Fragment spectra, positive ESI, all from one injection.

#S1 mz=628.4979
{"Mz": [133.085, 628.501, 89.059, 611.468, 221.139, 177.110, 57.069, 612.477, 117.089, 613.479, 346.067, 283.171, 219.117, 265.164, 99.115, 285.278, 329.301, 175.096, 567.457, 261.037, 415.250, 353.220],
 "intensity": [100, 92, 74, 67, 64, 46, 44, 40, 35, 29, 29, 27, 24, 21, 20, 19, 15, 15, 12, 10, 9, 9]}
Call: Tentative composition C32H70NO10+. A better scan would help confirm this. (p = 0.73). Retention time: 782 s.
Candidates for C32H66O10 [M+NH4]+, with the chance of each: CCCCCCCCCCCCCCOCCOCCOCCOCCOCCOCCOCCOCCOCCO: 27%; CCCCCCCCCCCCOCCCCOCCOCCOCCOCCOCCOCCOCCOCCO: 4%; other: 69%
Assigned peaks: 628.501: C32H70NO10+ (precursor); 285.278: C18H37O2+; 265.164: C12H25O6+; 221.139: C10H21O5+; 219.117: C17H15+; 175.096: C8H15O4+; 133.085: C6H13O3+; 89.059: C4H9O2+; 57.069: C4H9+

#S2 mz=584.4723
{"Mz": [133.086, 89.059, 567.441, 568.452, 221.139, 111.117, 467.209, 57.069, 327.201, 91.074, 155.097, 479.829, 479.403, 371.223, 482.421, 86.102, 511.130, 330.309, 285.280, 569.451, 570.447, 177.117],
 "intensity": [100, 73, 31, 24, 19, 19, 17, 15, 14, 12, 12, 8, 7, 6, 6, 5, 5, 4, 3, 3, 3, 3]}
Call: Likely formula C30H62O9 ([M+NH4]+, ion C30H66NO9+). (p = 0.74). Retention time: 782 s.
Candidates for C30H62O9 [M+NH4]+, with the chance of each: CCCCCCCCCCCCCCOCCOCCOCCOCCOCCOCCOCCOCCO: 38%; CCCCCCCCOCCOCCOCCOCCOCCOCCOCCOCCOCCCCCC: 4%; other: 58%
Assigned peaks: 482.421: C29H56NO4+; 327.201: C14H31O8+; 221.139: C10H21O5+; 133.086: C6H13O3+; 111.117: C8H15+; 89.059: C4H9O2+; 57.069: C4H9+

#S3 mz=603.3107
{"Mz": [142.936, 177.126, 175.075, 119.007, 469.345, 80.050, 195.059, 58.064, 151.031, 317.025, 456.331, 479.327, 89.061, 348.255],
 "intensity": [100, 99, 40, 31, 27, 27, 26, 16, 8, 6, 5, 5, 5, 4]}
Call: Low-mass fragments fit 89.061 C4H9O2+, 80.050 C5H6N+. Retention time: 777 s.

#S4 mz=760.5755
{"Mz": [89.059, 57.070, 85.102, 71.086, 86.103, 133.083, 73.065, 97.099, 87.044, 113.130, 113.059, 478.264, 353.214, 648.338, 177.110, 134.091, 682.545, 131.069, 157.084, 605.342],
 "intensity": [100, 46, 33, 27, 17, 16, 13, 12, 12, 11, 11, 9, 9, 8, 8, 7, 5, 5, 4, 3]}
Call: Likely formula C38H78O13 ([M+NH4]+, ion C38H82NO13+). (p = 0.75). Retention time: 779 s.
Candidates for C38H78O13 [M+NH4]+, with the chance of each: CCCCCCCCCCCCCCOCCOCCOCCOCCOCCOCCOCCOCCOCCOCCOCCOCCO: 30%; other: 70%
Assigned peaks: 682.545: C36H76NO10+; 113.059: C6H9O2+; 89.059: C4H9O2+; 87.044: C4H7O2+; 85.102: C6H13+; 73.065: C4H9O+; 71.086: C5H11+; 57.070: C4H9+

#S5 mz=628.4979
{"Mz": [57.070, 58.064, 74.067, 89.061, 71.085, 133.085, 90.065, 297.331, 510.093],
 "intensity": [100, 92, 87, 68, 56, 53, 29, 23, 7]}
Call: Tentative composition C32H70NO10+. (p = 0.75). Retention time: 784 s.
Assigned peaks: 133.085: C6H13O3+; 71.085: C5H11+; 57.070: C4H9+

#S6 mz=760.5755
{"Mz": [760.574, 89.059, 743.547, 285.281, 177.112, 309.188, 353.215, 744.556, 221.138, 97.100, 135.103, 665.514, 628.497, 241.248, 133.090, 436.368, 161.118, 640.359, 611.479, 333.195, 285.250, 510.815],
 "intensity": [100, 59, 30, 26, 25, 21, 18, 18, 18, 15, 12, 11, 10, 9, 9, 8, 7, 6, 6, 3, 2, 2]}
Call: Likely formula C38H78O13 ([M+NH4]+, ion C38H82NO13+). Likely class: Organooxygen compounds. A better scan would help confirm this. (p = 0.89). Retention time: 780 s.
Candidates for C38H78O13 [M+NH4]+, with the chance of each: CCCCCCCCCCCCCCOCCOCCOCCOCCOCCOCCOCCOCCOCCOCCOCCOCCO: 38%; CCCCCCCCCCCCOCCOCCOCCOCCOCCOCCOCCOCCOCCOCCOCCOCCOCC: 3%; other: 59%
Assigned peaks: 760.574: C38H82NO13+ (precursor); 743.547: C38H79O13+; 353.215: C16H33O8+; 221.138: C10H21O5+; 177.112: C8H17O4+; 89.059: C4H9O2+

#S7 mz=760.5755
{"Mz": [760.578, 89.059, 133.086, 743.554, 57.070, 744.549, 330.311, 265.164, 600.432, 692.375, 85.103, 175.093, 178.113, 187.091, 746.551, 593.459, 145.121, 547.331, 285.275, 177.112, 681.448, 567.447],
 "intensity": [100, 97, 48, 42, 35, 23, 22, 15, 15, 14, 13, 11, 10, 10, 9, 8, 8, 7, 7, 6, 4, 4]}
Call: Tentative composition C38H82NO13+. (p = 0.74). Retention time: 783 s.
Assigned peaks: 760.578: C38H82NO13+ (precursor); 744.549: C37H78NO13+; 743.554: C38H79O13+; 600.432: C29H62NO11+; 567.447: C30H63O9+; 547.331: C24H51O13+; 265.164: C12H25O6+; 177.112: C8H17O4+; 145.121: C8H17O2+; 133.086: C6H13O3+; 89.059: C4H9O2+; 57.070: C4H9+

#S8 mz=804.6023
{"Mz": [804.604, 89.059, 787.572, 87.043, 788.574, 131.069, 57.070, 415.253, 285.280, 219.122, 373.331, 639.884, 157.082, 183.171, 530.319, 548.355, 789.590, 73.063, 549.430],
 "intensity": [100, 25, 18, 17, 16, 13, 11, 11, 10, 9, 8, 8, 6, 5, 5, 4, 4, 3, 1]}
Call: Tentative composition C40H86NO14+. A better scan would help confirm this. (p = 0.72). Retention time: 782 s.
Assigned peaks: 804.604: C40H86NO14+ (precursor); 788.574: C39H82NO14+; 787.572: C40H83O14+; 415.253: C18H39O10+; 373.331: C22H45O4+; 285.280: C18H37O2+; 219.122: C10H19O5+; 87.043: C4H7O2+; 57.070: C4H9+

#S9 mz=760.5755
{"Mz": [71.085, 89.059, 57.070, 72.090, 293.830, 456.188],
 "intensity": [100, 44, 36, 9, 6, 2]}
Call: Likely formula C38H78O13 ([M+NH4]+, ion C38H82NO13+). A better scan would help confirm this. (p = 0.88). Retention time: 777 s.
Candidates for C38H78O13 [M+NH4]+, with the chance of each: CCCCCCCCCCCCCCOCCOCCOCCOCCOCCOCCOCCOCCOCCOCCOCCOCCO: 37%; CCCCCCCCCCCCCCCCOCCOCCOCCOCCOCC(O)COCC(O)COCCOCCOCCOCCO: 6%; CCCCCCCCOCCOCCOCCOCCOCCOCCOCCOCCOCCOCCOCCOCCOCCCCCC: 3%; CCCCCCCOCCOCCOCCOCCOCCOCCOCCOCCOCCOCCOCCOCCOCCCCCCC: 3%; CCCCCCCCCCOCCOCCOCCOCCOCCOCCOCCOCCOCCOCCOCCOCCOCCCC: 3%; other: 48%
Assigned peaks: 89.059: C4H9O2+; 71.085: C5H11+; 57.070: C4H9+

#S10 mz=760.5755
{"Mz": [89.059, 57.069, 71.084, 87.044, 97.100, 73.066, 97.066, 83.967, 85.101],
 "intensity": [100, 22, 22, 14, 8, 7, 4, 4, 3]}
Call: Ion formula C38H82NO13+; adduct and structure open. A better scan would help confirm this. Retention time: 780 s.

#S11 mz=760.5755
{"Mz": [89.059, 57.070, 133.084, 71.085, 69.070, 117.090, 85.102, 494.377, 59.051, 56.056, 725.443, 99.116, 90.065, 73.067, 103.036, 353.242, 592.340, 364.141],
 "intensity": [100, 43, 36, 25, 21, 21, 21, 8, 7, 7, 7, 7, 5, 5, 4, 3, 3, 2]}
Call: Likely formula C38H78O13 ([M+NH4]+, ion C38H82NO13+). (p = 0.76). Retention time: 783 s.
Candidates for C38H78O13 [M+NH4]+, with the chance of each: CCCCCCCCCCCCCCOCCOCCOCCOCCOCCOCCOCCOCCOCCOCCOCCOCCO: 30%; other: 70%
Assigned peaks: 117.090: C6H13O2+; 99.116: C7H15+; 89.059: C4H9O2+; 85.102: C6H13+; 71.085: C5H11+; 69.070: C5H9+; 57.070: C4H9+

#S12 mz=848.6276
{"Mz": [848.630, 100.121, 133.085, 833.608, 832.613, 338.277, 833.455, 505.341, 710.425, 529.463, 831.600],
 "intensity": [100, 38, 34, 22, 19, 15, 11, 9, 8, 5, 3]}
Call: Tentative composition C42H90NO15+. A better scan would help confirm this. Retention time: 776 s.

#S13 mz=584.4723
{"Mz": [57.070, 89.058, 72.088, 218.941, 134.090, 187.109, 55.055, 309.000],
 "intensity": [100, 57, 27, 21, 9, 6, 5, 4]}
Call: Tentative composition C30H66NO9+. Much of the strong signal is not assigned to this ion. Retention time: 782 s.

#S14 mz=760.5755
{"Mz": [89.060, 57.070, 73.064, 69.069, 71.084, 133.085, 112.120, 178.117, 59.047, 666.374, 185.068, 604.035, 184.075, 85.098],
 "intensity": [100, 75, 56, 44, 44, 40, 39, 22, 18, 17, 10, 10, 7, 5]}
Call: Tentatively CCCCCCCCCCCCCCOCCOCCOCCOCCOCCOCCOCCOCCOCCOCCOCCOCCO or a related isomer (C38H78O13, [M+NH4]+). Likely class: Organooxygen compounds. (p = 0.52). Retention time: 777 s.
Candidates for C38H78O13 [M+NH4]+, with the chance of each: CCCCCCCCCCCCCCOCCOCCOCCOCCOCCOCCOCCOCCOCCOCCOCCOCCO: 35%; CCCCCCCCCCCCOCCOCCOCCOCCOCCOCCOCCOCCOCCOCCOCCOCCOCC: 4%; other: 61%
Assigned peaks: 185.068: C8H11NO4+•; 184.075: C12H10NO+; 133.085: C6H13O3+; 89.060: C4H9O2+; 73.064: C4H9O+; 69.069: C5H9+; 57.070: C4H9+

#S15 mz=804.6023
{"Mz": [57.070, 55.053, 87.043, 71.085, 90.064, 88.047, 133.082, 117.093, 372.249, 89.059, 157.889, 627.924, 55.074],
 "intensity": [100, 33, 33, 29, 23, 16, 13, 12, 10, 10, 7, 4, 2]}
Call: Likely formula C40H82O14 ([M+NH4]+, ion C40H86NO14+). A better scan would help confirm this. (p = 0.73). Retention time: 777 s.
Candidates for C40H82O14 [M+NH4]+, with the chance of each: CCCCCCCCCCCCCCOCCOCCOCCOCCOCCOCCOCCOCCOCCOCCOCCOCCOCCO: 33%; other: 67%
Assigned peaks: 89.059: C4H9O2+; 71.085: C5H11+; 57.070: C4H9+; 55.053: C4H7+

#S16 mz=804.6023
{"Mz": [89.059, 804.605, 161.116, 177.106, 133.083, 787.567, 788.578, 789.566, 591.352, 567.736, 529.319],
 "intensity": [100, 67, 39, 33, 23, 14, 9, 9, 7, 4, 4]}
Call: Tentative composition C40H86NO14+. A better scan would help confirm this. Retention time: 776 s.

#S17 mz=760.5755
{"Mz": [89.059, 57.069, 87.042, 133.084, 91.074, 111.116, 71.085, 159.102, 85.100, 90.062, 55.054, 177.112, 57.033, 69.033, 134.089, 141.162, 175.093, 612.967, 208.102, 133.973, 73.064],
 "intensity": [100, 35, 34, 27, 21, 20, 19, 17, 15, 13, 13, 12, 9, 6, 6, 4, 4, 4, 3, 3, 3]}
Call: Likely formula C38H78O13 ([M+NH4]+, ion C38H82NO13+). (p = 0.75). Retention time: 782 s.
Candidates for C38H78O13 [M+NH4]+, with the chance of each: CCCCCCCCCCCCCCOCCOCCOCCOCCOCCOCCOCCOCCOCCOCCOCCOCCO: 30%; other: 70%
Assigned peaks: 177.112: C8H17O4+; 159.102: C8H15O3+; 111.116: C8H15+; 89.059: C4H9O2+; 85.100: C6H13+; 71.085: C5H11+; 69.033: C4H5O+; 57.069: C4H9+; 57.033: C3H5O+; 55.054: C4H7+

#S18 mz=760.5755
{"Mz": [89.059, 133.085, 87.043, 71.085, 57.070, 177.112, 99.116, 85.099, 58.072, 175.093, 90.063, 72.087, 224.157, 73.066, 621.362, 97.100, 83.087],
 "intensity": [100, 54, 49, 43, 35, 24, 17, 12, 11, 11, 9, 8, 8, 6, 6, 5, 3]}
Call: Likely formula C38H78O13 ([M+NH4]+, ion C38H82NO13+). (p = 0.77). Retention time: 780 s.
Candidates for C38H78O13 [M+NH4]+, with the chance of each: CCCCCCCCCCCCCCOCCOCCOCCOCCOCCOCCOCCOCCOCCOCCOCCOCCO: 30%; other: 70%
Assigned peaks: 177.112: C8H17O4+; 133.085: C6H13O3+; 99.116: C7H15+; 97.100: C7H13+; 89.059: C4H9O2+; 87.043: C4H7O2+; 71.085: C5H11+; 57.070: C4H9+

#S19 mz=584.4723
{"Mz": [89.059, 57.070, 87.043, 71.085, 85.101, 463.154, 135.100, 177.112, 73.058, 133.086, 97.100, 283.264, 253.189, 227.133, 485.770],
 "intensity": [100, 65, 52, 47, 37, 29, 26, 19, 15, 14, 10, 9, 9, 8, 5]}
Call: Tentatively CCCCCCCCCCCCCCOCCOCCOCCOCCOCCOCCOCCOCCO or a related isomer (C30H62O9, [M+NH4]+). Likely class: Organooxygen compounds. (p = 0.57). Retention time: 782 s.
Candidates for C30H62O9 [M+NH4]+, with the chance of each: CCCCCCCCCCCCCCOCCOCCOCCOCCOCCOCCOCCOCCO: 57%; other: 43%
Assigned peaks: 283.264: C18H35O2+; 177.112: C8H17O4+; 135.100: C6H15O3+; 133.086: C6H13O3+; 89.059: C4H9O2+; 87.043: C4H7O2+; 85.101: C6H13+; 71.085: C5H11+; 57.070: C4H9+

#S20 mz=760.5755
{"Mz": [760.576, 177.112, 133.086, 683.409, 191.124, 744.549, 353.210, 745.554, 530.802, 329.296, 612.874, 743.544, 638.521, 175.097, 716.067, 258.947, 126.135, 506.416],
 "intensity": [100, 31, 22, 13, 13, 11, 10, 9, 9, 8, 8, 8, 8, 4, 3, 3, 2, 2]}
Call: Tentative composition C38H82NO13+. A better scan would help confirm this. (p = 0.83). Retention time: 777 s.
Assigned peaks: 760.576: C38H82NO13+ (precursor); 744.549: C37H78NO13+; 638.521: C34H72NO9+; 353.210: C23H29O3+; 177.112: C8H17O4+; 175.097: C8H15O4+; 133.086: C6H13O3+

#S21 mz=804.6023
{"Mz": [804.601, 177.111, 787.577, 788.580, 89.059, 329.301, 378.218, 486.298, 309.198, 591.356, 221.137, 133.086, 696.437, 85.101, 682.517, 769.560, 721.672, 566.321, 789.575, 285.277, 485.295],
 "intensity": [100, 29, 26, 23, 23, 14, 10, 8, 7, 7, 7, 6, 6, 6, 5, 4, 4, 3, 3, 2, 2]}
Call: Tentative composition C40H86NO14+. A better scan would help confirm this. Retention time: 778 s.

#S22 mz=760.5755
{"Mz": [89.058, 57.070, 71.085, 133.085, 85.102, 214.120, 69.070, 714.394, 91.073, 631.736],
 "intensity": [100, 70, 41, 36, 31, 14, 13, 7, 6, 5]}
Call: Ion formula C38H82NO13+; adduct and structure open. Likely class: Organooxygen compounds. (p = 0.95). Retention time: 783 s.
Assigned peaks: 133.085: C6H13O3+; 85.102: C6H13+; 71.085: C5H11+; 69.070: C5H9+; 57.070: C4H9+

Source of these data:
Species: Tolypocladium inflatum
Instrument: 6545 Q-TOF LC/MS
Study design: Prefractions and HPLC fractions from four Tolypocladium fungal species were analysed by LC-MS and molecular networking to find peptaibols and related peptides such as tolypocladamide. The runs include methanol blanks and successive fractionation steps of T. inflatum.
Preparation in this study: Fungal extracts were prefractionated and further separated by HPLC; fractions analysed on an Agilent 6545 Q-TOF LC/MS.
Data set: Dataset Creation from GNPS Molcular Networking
